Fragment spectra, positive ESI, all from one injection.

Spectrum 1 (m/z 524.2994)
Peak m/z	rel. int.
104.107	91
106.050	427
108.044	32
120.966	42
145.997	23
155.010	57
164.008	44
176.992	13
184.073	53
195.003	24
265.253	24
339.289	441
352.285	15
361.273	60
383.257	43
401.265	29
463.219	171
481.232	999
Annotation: Ion formula C24H47NO9P+; adduct and structure open. Much of the strong signal is not assigned to this ion. Elutes at 15.9 min.

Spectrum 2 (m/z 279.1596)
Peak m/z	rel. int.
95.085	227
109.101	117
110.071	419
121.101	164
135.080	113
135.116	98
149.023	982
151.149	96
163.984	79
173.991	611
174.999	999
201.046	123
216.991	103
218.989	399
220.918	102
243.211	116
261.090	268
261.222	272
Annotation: Ion formula probably C16H23O4+. Elutes at 16.1 min.

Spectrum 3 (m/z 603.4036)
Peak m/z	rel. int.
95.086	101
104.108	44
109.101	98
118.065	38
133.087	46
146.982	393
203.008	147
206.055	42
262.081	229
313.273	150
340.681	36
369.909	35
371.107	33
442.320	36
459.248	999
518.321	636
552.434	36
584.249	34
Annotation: Fragments with one fitting formula: 109.101 C8H13+, 95.086 C7H11+. No confident formula. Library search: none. Elutes at 16.2 min.

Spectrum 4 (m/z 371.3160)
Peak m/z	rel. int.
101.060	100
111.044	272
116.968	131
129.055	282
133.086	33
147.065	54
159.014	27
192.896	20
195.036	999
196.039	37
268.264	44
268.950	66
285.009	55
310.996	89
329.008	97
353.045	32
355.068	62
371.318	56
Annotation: Ion formula C22H43O4+; adduct and structure open. Much of the strong signal is not assigned to this ion. Elutes at 16.0 min.

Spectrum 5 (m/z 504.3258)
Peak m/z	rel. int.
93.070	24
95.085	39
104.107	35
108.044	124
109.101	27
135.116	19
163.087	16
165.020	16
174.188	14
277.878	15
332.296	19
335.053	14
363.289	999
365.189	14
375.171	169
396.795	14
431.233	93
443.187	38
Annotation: Ion formula probably C29H47NO4P+. This scan alone may not settle the call. Elutes at 16.3 min.

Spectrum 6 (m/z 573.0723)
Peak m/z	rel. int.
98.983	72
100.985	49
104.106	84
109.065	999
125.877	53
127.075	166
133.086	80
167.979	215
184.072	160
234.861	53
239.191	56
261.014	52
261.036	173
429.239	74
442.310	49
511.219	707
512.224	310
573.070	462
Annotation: Fragments with one fitting formula: 109.065 C7H9O+, 104.106 C5H14NO+. No confident formula. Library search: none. Elutes at 16.2 min.

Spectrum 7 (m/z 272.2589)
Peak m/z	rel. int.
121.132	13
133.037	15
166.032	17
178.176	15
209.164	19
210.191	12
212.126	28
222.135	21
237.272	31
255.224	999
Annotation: Ion formula C16H34NO2+; adduct and structure open. Much of the strong signal is not assigned to this ion. Elutes at 16.0 min.

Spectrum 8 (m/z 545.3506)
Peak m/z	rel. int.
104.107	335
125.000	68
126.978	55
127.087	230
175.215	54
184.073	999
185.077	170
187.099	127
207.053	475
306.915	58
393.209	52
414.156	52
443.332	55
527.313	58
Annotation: Ion formula probably C31H50N2O4P+. This ion alone may not settle the call. Estimated probability 0.53. Elutes at 16.2 min.
Fragment ions: 104.107 C5H14NO+ | 125.000 C2H6O4P+ | 127.087 C6H11N2O+ | 184.073 C5H15NO4P+ | 207.053 C6H12N2O4P+

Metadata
Sample origin: Homo sapiens
Instrument: LTQ Orbitrap Velos
Preparation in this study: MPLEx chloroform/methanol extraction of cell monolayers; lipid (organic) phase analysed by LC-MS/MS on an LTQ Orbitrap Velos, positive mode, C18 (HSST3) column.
Run details: extract: MPLEx chloroform/methanol, organic phase (lipids); time: 36 h; material: cultured lung cells, lipid extract; treatment: mock infection; method: lipidomics LC-MS/MS, positive mode, C18 column, LTQ Orbitrap Velos; strain: Calu-3
Title: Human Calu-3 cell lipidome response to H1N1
